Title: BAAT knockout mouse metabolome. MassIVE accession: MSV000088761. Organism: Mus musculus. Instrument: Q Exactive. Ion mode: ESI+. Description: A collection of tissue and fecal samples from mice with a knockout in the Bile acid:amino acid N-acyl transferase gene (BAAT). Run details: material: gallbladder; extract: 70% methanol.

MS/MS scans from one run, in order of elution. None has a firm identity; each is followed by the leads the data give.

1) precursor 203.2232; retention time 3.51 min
58.065	11	C3H8N+
72.081	5	C4H10N+
84.081	28	C5H10N+
112.112	100
129.139	73	C7H17N2+ (loss of C3H10N2)
203.223	18	precursor
ID: Ion formula C10H27N4+; adduct and structure open. Estimated probability 1.00.

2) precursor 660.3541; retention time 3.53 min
70.065	100	C4H8N+
74.060	12	C3H8NO+
84.081	18	C5H10N+
86.096	50	C5H12N+
110.071	8	C5H8N3+
141.102	7	C7H13N2O+
145.097	35	C6H13N2O2+
157.097	7	C7H13N2O2+
173.092	28	C7H13N2O3+
185.092	15	C8H13N2O3+
286.176	12	C13H24N3O4+
304.150	74	C12H22N3O6+
357.212	9
375.187	8
ID: Best ion formula, uncertain: C28H50N7O11+. Estimated probability 0.53.

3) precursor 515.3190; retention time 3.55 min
55.055	5	C4H7+
70.065	13	C4H8N+
72.081	100	C4H10N+
84.081	7	C5H10N+
86.096	4	C5H12N+
129.102	11	C6H13N2O+
171.149	15	C9H19N2O+
199.144	9	C10H19N2O2+
228.134	11	C10H18N3O3+
317.181	6	C13H25N4O5+
327.202	13	C15H27N4O4+
398.276	6	C19H36N5O4+
426.266	7
515.324	6	precursor
ID: C23H43N6O7+; most likely C23H42N6O7 as [M+H]+. No structure assigned. Estimated probability 0.82.
Ranked candidates for C23H42N6O7 [M+H]+: CC(NC(=O)C(NC(=O)C(C)NC(=O)CNC(=O)C(NC(=O)C(N)C(C)C)C(C)C)C(C)C)C(=O)O (in silico): 0.13; none of these: 0.87

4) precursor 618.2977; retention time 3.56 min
70.065	36	C4H8N+
72.081	43	C4H10N+
84.044	57	C4H6NO+
84.081	20	C5H10N+
86.096	100	C5H12N+
102.055	39	C4H8NO2+
118.086	30	C5H12NO2+
120.081	13	C8H10N+
129.102	12	C6H13N2O+
215.139	27	C10H19N2O3+
241.081	14	C10H13N2O5+
243.134	25	C11H19N2O4+
259.092	14	C10H15N2O6+
372.178	12	C18H28O8+•
ID: Best ion formula, uncertain: C26H44N5O12+. Estimated probability 0.57.
Ranked candidates for C26H43N5O12 [M+H]+: CCC(C)C(NC(=O)C(N)CCC(=O)O)C(=O)NC(CCC(=O)O)C(=O)NC(C(=O)NC(CCC(=O)O)C(=O)O)C(C)C (in silico): 0.10; none of these: 0.90

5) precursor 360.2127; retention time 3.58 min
69.070	9	C5H9+
72.081	50	C4H10N+
84.044	40	C4H6NO+
84.081	13	C5H10N+
86.096	100	C5H12N+
102.055	17	C4H8NO2+
118.086	55	C5H12NO2+
129.066	19	C5H9N2O2+
129.102	11	C6H13N2O+
170.117	6	C9H16NO2+
197.128	29	C10H17N2O2+
215.139	46	C10H19N2O3+
225.123	7	C11H17N2O3+
243.134	17	C11H19N2O4+
ID: Tentatively Glu-Ile-Val, CCC(C)C(NC(=O)C(N)CCC(=O)O)C(=O)NC(C(=O)O)C(C)C or a related isomer (C16H29N3O6, [M+H]+). Class: Polypeptides. Estimated probability 0.51.
Ranked candidates for C16H29N3O6 [M+H]+: Glu-Ile-Val, CCC(C)C(NC(=O)C(N)CCC(=O)O)C(=O)NC(C(=O)O)C(C)C: 0.34; Glu-Leu-Val, CC(C)CC(NC(=O)C(N)CCC(=O)O)C(=O)NC(C(=O)O)C(C)C: 0.09; none of these: 0.57

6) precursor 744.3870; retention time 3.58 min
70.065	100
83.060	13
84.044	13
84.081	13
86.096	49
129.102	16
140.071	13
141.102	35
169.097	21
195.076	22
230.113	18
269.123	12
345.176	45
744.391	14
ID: Fragments with one fitting formula: 141.102 C7H13N2O+, 140.071 C7H10NO2+, 129.102 C6H13N2O+, 86.096 C5H12N+, 84.081 C5H10N+, 84.044 C4H6NO+, 83.060 C4H7N2+, 70.065 C4H8N+. Possible markers: 86.096 (leucine or isoleucine immonium), 70.065 (proline immonium). Tentative formulas, best first: C30H58N5O16+ (score 0.09, explains 100%). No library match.

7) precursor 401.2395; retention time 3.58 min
70.065	100	C4H8N+
74.060	6	C3H8NO+
84.081	7	C5H10N+
86.096	7	C5H12N+
100.076	6	C5H10NO+
112.087	7	C5H10N3+
225.171	5	C11H21N4O+
229.154	60	C11H21N2O3+
ID: C18H33N4O6+; most likely C18H32N4O6 as [M+H]+. No structure assigned. Estimated probability 0.85.

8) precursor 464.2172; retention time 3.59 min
60.045	10	C2H6NO+
69.070	8	C5H9+
70.065	20	C4H8N+
72.081	8	C4H10N+
86.096	100	C5H12N+
87.055	14	C3H7N2O+
115.050	10	C4H7N2O2+
157.061	9	C6H9N2O3+
174.087	10	C6H12N3O3+
184.071	9	C7H10N3O3+
202.082	16	C7H12N3O4+
263.142	14	C11H23N2O3S+
297.155	17	C13H21N4O4+
315.166	19	C13H23N4O5+
ID: C18H34N5O7S+; most likely C18H33N5O7S as [M+H]+. No structure assigned. Estimated probability 0.84.
Ranked candidates for C18H33N5O7S [M+H]+: CCC(C)C(NC(=O)C(CO)NC(=O)C(N)CC(N)=O)C(=O)NC(CCSC)C(=O)O (in silico): 0.10; CSCCC(NC(=O)C(CC(C)C)NC(=O)C(CO)NC(=O)C(N)CC(N)=O)C(=O)O (in silico): 0.06; none of these: 0.84

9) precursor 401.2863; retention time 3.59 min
70.065	100	C4H8N+
74.060	5	C3H8NO+
84.081	6	C5H10N+
86.096	6	C5H12N+
100.076	6	C5H10NO+
112.087	5	C5H10N3+
229.154	61	C11H21N2O3+
401.285	20	precursor
ID: C18H37N6O4+; most likely C18H36N6O4 as [M+H]+. No structure assigned. Class: Polypeptides. Estimated probability 0.96.
Ranked candidates for C18H36N6O4 [M+H]+: Arg-Ile-Ile, CCC(C)C(NC(=O)C(NC(=O)C(N)CCCN=C(N)N)C(C)CC)C(=O)O: 0.08; Arg-Leu-Ile, CCC(C)C(NC(=O)C(CC(C)C)NC(=O)C(N)CCCN=C(N)N)C(=O)O: 0.03; none of these: 0.89

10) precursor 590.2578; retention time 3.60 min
60.045	11	C2H6NO+
70.065	54	C4H8N+
76.979	18
86.096	17	C5H12N+
110.071	57	C5H8N3+
132.081	15	C9H10N+
145.005	18
159.092	100	C10H11N2+
180.982	89
187.144	10	C9H19N2O2+
203.103	35	C8H15N2O4+
370.150	9
388.161	19	C18H22N5O5+
590.251	12	precursor
ID: C26H36N7O9+; most likely C26H35N7O9 as [M+H]+. No structure assigned. This scan alone may not settle the call. Estimated probability 0.84.

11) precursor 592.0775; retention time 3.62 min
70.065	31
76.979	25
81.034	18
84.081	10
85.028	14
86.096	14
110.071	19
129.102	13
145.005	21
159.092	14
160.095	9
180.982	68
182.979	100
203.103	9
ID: Fragments with one fitting formula: 159.092 C10H11N2+, 129.102 C6H13N2O+, 110.071 C5H8N3+, 86.096 C5H12N+, 85.028 C4H5O2+, 84.081 C5H10N+, 81.034 C5H5O+, 70.065 C4H8N+. Possible markers: 110.071 (histidine immonium), 70.065 (proline immonium). No confident formula. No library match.

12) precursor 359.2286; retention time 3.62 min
72.081	53	C4H10N+
83.060	44	C4H7N2+
84.044	42	C4H6NO+
86.096	100	C5H12N+
118.086	11	C5H12NO2+
132.102	46	C6H14NO2+
138.091	17	C8H12NO+
182.129	42	C9H16N3O+
183.113	37	C9H15N2O2+
200.139	19	C9H18N3O2+
210.124	12	C10H16N3O2+
228.134	17	C10H18N3O3+
242.149	14	C11H20N3O3+
341.218	34	C16H29N4O4+ (loss of H2O)
ID: Tentatively Gln-Val-Leu, CC(C)CC(NC(=O)C(NC(=O)C(N)CCC(N)=O)C(C)C)C(=O)O or a related isomer (C16H30N4O5, [M+H]+). Estimated probability 0.52.
Ranked candidates for C16H30N4O5 [M+H]+: Gln-Val-Leu, CC(C)CC(NC(=O)C(NC(=O)C(N)CCC(N)=O)C(C)C)C(=O)O: 0.26; Gln-Val-Ile, CCC(C)C(NC(=O)C(NC(=O)C(N)CCC(N)=O)C(C)C)C(=O)O: 0.07; none of these: 0.67

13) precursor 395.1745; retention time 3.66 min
70.065	44	C4H8N+
72.081	10	C4H10N+
84.081	12	C5H10N+
86.096	19	C5H12N+
106.065	100	C7H8N+
110.071	9	C5H8N3+
114.001	11	C4H4NOS+
114.037	8	C5H8NS+
118.065	8	C8H8N+
129.102	12	C6H13N2O+
160.043	20	C6H10NO2S+
174.055	18	C10H8NO2+
192.048	15	C10H10NOS+
350.115	36	C16H20N3O4S+ (loss of C2H7N)
ID: Best ion formula, uncertain: C18H27N4O4S+. Estimated probability 0.61.
Ranked candidates for C18H26N4O4S [M+H]+: CCNC(=O)C(NC(=O)C(N)c1ccccc1)C1NC(C(=O)O)C(C)(C)S1 (in silico): 0.13; none of these: 0.87

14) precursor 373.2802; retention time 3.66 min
56.050	4	C3H6N+
70.065	8	C4H8N+
72.081	24	C4H10N+
84.081	100	C5H10N+
86.096	33	C5H12N+
91.070	6
101.107	5	C5H13N2+
129.102	83	C6H13N2O+
157.133	6	C8H17N2O+
185.092	6	C8H13N2O3+
189.123	4	C8H17N2O3+
197.164	8	C11H21N2O+
242.186	10	C12H24N3O2+
373.281	34	precursor
ID: Tentatively Leu-Lys-Leu, CC(C)CC(N)C(=O)NC(CCCCN)C(=O)NC(CC(C)C)C(=O)O or a related isomer (C18H36N4O4, [M+H]+). Estimated probability 0.52.

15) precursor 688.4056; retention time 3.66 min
70.065	45	C4H8N+
72.081	41	C4H10N+
84.081	28	C5H10N+
86.096	100	C5H12N+
110.071	19	C5H8N3+
128.107	8	C7H14NO+
129.102	17	C6H13N2O+
130.086	7	C6H12NO2+
147.112	10	C6H15N2O2+
173.128	10	C8H17N2O2+
183.113	18	C9H15N2O2+
244.165	33	C11H22N3O3+
296.197	10	C15H26N3O3+
688.405	81	precursor
ID: Best ion formula, uncertain: C31H58N7O8S+. Estimated probability 0.71.
Ranked candidates for C31H57N7O8S [M+H]+: CCC(C)C(NC(=O)C(NC(=O)C(N)C(C)C)C(C)O)C(=O)NC(CCSC)C(=O)N1CCCC1C(=O)NC(CCCCN)C(=O)O: 0.21; none of these: 0.79

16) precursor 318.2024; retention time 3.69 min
60.045	38	C2H6NO+
70.065	20	C4H8N+
72.081	53	C4H10N+
86.096	100	C5H12N+
87.055	23	C3H7N2O+
91.063	6
114.091	13	C6H12NO+
128.107	6	C7H14NO+
159.113	63	C7H15N2O2+
169.097	5	C8H13N2O2+
173.128	95	C8H17N2O2+
187.107	22	C8H15N2O3+
187.144	11	C9H19N2O2+
201.123	35	C9H17N2O3+
ID: Tentatively Ser-Val-Leu, CC(C)CC(NC(=O)C(NC(=O)C(N)CO)C(C)C)C(=O)O or a related isomer (C14H27N3O5, [M+H]+). Estimated probability 0.52.
Ranked candidates for C14H27N3O5 [M+H]+: Ser-Val-Ile, CCC(C)C(NC(=O)C(NC(=O)C(N)CO)C(C)C)C(=O)O: 0.20; Ser-Val-Leu, CC(C)CC(NC(=O)C(NC(=O)C(N)CO)C(C)C)C(=O)O: 0.15; Ser-Leu-Val, CC(C)CC(NC(=O)C(N)CO)C(=O)NC(C(=O)O)C(C)C: 0.07; none of these: 0.58

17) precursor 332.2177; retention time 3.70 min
56.050	10	C3H6N+
70.065	10	C4H8N+
72.081	42	C4H10N+
74.060	28	C3H8NO+
86.096	28	C5H12N+
101.071	19	C4H9N2O+
110.096	4	C7H12N+
128.107	14	C7H14NO+
129.102	5	C6H13N2O+
173.128	100	C8H17N2O2+
187.144	16	C9H19N2O2+
201.123	43	C9H17N2O3+
215.138	12	C10H19N2O3+
219.135	5
ID: C15H30N3O5+; most likely C15H29N3O5 as [M+H]+. No structure assigned. Estimated probability 0.99.
Ranked candidates for C15H29N3O5 [M+H]+: Thr-Val-Leu, CC(C)CC(NC(=O)C(NC(=O)C(N)C(C)O)C(C)C)C(=O)O: 0.20; Thr-Val-Ile, CCC(C)C(NC(=O)C(NC(=O)C(N)C(C)O)C(C)C)C(=O)O: 0.14; none of these: 0.66

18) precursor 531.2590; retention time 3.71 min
70.065	100	C4H8N+
72.081	19	C4H10N+
86.096	4	C5H12N+
127.086	6	C6H11N2O+
141.102	29	C7H13N2O+
150.058	6	C5H12NO2S+
169.097	25	C8H13N2O2+
186.124	12	C8H16N3O2+
221.096	5
318.148	60
ID: Best ion formula, uncertain: C22H39N6O7S+. Estimated probability 0.70.
Ranked candidates for C22H38N6O7S [M+H]+: CSCCC(NC(=O)C(C)NC(=O)C1CCCN1C(=O)C(NC(=O)C(N)CC(N)=O)C(C)C)C(=O)O (in silico): 0.17; none of these: 0.83

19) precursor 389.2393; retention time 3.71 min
55.055	6	C4H7+
70.065	4	C4H8N+
72.081	100	C4H10N+
74.060	8	C3H8NO+
86.096	18	C5H12N+
113.071	5	C5H9N2O+
141.066	11	C6H9N2O2+
212.140	4	C10H18N3O2+
231.170	12	C11H23N2O3+
240.134	19	C11H18N3O3+
258.144	4	C11H20N3O4+
ID: C17H33N4O6+; most likely C17H32N4O6 as [M+H]+. No structure assigned. Class: Polypeptides. This scan alone may not settle the call. Estimated probability 0.93.
Ranked candidates for C17H32N4O6 [M+H]+: CC(C)CC(NC(=O)C(NC(=O)CN)C(C)O)C(=O)NC(C(=O)O)C(C)C (in silico): 0.15; none of these: 0.85

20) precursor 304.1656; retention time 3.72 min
72.081	32	C4H10N+
98.060	7	C5H8NO+
116.071	8	C5H10NO2+
130.065	21	C9H8N+
132.081	52	C9H10N+
142.065	6	C10H8N+
144.081	39	C10H10N+
159.092	100	C10H11N2+
160.076	6	C10H10NO+
170.060	20	C11H8NO+
188.070	12	C11H10NO2+
205.097	9	C11H13N2O2+ (loss of C5H9NO)
287.139	60	C16H19N2O3+ (loss of NH3)
304.165	12	precursor
ID: [M+H]+ of C16H21N3O3; probably tryptophylvaline, CC(C)C(NC(=O)C(N)Cc1c[nH]c2ccccc12)C(=O)O or a near isomer. Class: Carboxylic acids and derivatives. Estimated probability 0.74.
Ranked candidates for C16H21N3O3 [M+H]+: tryptophylvaline, CC(C)C(NC(=O)C(N)Cc1c[nH]c2ccccc12)C(=O)O: 0.74; none of these: 0.26

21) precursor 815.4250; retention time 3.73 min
70.065	10	C4H8N+
72.081	100	C4H10N+
86.096	58	C5H12N+
141.066	16	C6H9N2O2+
143.118	18	C7H15N2O+
157.133	11	C8H17N2O+
159.077	10	C6H11N2O3+
171.113	20	C8H15N2O2+
185.128	12	C9H17N2O2+
187.071	18	C7H11N2O4+
258.108	15	C10H16N3O5+
286.139	20	C12H20N3O5+
470.262	10	C22H32N9O3+
726.379	12	C31H52N9O11+ (loss of C3H7NO2)
ID: Best ion formula, uncertain: C34H59N10O13+. Estimated probability 0.69.

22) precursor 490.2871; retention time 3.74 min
70.065	36	C4H8N+
72.081	19	C4H10N+
74.060	38	C3H8NO+
84.081	16	C5H10N+
86.096	100	C5H12N+
129.102	16	C6H13N2O+
130.086	40	C6H12NO2+
141.066	21	C6H9N2O2+
143.118	22	C7H15N2O+
185.092	54	C8H13N2O3+
242.113	34	C10H16N3O4+
260.124	26	C10H18N3O5+
345.212	35	C15H29N4O5+
373.209	27
ID: C21H40N5O8+; most likely C21H39N5O8 as [M+H]+. No structure assigned. Estimated probability 0.87.

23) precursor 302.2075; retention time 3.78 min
70.065	34	C4H8N+
72.081	12	C4H10N+
86.096	16	C5H12N+
114.055	20	C5H8NO2+
116.071	20	C5H10NO2+
130.065	17	C9H8N+
132.081	47	C9H10N+
142.065	6	C10H8N+
144.081	15	C10H10N+
157.133	11	C8H17N2O+
159.092	100	C10H11N2+
170.060	22
185.129	8	C9H17N2O2+
285.123	60
ID: C14H28N3O4+; most likely C14H27N3O4 as [M+H]+. No structure assigned. Estimated probability 0.87.

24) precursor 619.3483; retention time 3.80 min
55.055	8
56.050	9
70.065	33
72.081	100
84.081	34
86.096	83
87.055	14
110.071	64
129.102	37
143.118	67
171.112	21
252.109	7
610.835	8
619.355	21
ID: Fragments with one fitting formula: 143.118 C7H15N2O+, 129.102 C6H13N2O+, 110.071 C5H8N3+, 87.055 C3H7N2O+, 86.096 C5H12N+, 84.081 C5H10N+, 72.081 C4H10N+, 70.065 C4H8N+, 56.050 C3H6N+, 55.055 C4H7+. Possible markers: 110.071 (histidine immonium), 86.096 (leucine or isoleucine immonium), 84.081 (lysine or pipecolate immonium). Tentative formulas, best first: C27H51N6O8S+ (score 0.24, explains 94%); C35H47N4O6+ (score 0.09, explains 89%). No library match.

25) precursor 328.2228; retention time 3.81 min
70.065	100	C4H8N+
72.081	4	C4H10N+
86.096	17	C5H12N+
183.149	7	C10H19N2O+
211.144	9	C11H19N2O2+
215.139	45	C10H19N2O3+
229.154	7	C11H21N2O3+ (loss of C5H9NO)
328.223	15	precursor
ID: Tentatively CCC(C)C(NC(=O)C1CCCN1C(=O)C(N)C(C)C)C(=O)O or a related isomer (C16H29N3O4, [M+H]+). Class: Carboxylic acids and derivatives. Estimated probability 0.52.
Ranked candidates for C16H29N3O4 [M+H]+: Ile-Pro-Val, CCC(C)C(N)C(=O)N1CCCC1C(=O)NC(C(=O)O)C(C)C: 0.28; Leu-Pro-Val, CC(C)CC(N)C(=O)N1CCCC1C(=O)NC(C(=O)O)C(C)C: 0.10; CCC(C)C(NC(=O)C1CCCN1C(=O)C(N)C(C)C)C(=O)O: 0.03; none of these: 0.59

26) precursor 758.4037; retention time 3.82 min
70.065	9	C4H8N+
84.044	8	C4H6NO+
86.096	100	C5H12N+
87.055	13	C3H7N2O+
102.055	10	C4H8NO2+
172.071	8	C6H10N3O3+
215.139	22	C10H19N2O3+
243.109	8
243.134	22	C11H19N2O4+
314.145	6
581.291	6	C26H41N6O9+
652.332	7
669.351	7
758.398	8	precursor
ID: C32H56N9O12+; most likely C32H55N9O12 as [M+H]+. No structure assigned. Estimated probability 0.82.

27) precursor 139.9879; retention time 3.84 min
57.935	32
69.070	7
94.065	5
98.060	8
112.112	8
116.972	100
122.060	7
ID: Likely inorganic or metal-containing ion. This scan alone may not settle the call. Estimated probability 0.78.

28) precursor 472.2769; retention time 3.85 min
70.065	100	C4H8N+
72.081	50	C4H10N+
84.081	14	C5H10N+
86.096	39	C5H12N+
91.070	11
129.102	20	C6H13N2O+
143.118	16	C7H15N2O+
203.102	61	C8H15N2O4+
270.182	8	C13H24N3O3+
460.452	6
ID: C21H38N5O7+; most likely C21H37N5O7 as [M+H]+. No structure assigned. Estimated probability 0.85.

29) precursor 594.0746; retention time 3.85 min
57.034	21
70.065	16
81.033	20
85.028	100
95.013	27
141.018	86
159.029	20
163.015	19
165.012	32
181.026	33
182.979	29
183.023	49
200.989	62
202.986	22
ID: Fragments with one fitting formula: 159.029 C6H7O5+, 141.018 C6H5O4+, 95.013 C5H3O2+, 85.028 C4H5O2+, 81.033 C5H5O+, 70.065 C4H8N+, 57.034 C3H5O+. Possible markers: 70.065 (proline immonium). No confident formula. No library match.
